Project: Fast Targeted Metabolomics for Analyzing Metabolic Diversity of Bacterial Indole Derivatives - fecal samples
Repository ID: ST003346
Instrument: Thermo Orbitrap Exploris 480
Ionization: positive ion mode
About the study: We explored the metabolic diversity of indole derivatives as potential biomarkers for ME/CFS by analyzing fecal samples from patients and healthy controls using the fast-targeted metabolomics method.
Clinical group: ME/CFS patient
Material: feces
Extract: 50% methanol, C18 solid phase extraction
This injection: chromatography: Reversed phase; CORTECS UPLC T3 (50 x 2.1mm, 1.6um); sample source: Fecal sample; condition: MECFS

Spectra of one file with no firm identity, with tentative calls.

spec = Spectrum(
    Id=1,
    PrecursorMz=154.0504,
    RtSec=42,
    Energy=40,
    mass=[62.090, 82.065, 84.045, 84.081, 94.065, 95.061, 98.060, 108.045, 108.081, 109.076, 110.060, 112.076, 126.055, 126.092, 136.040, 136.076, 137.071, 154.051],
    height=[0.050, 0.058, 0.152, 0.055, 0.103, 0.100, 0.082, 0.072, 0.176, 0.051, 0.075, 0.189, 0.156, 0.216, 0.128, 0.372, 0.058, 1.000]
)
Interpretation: C7H8NO3+; most likely C7H7NO3 as [M+H]+. No structure assigned.

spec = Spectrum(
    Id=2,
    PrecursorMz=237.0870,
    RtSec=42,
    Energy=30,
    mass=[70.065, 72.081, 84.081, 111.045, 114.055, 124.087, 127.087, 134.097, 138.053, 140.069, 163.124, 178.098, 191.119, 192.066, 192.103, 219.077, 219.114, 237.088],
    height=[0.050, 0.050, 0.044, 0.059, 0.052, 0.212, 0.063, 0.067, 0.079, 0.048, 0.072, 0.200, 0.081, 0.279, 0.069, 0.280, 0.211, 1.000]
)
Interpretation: Ion formula probably C11H13N2O4+.

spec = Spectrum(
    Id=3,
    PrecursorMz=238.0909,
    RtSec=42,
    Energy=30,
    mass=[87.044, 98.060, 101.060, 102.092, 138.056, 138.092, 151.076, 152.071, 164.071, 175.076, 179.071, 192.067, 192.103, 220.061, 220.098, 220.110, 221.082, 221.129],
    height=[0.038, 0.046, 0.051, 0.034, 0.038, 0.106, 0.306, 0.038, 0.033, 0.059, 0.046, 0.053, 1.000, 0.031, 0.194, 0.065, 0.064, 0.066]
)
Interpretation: Ion formula probably C11H13N2O4+. What was isolated is the M+1 isotope of that ion.
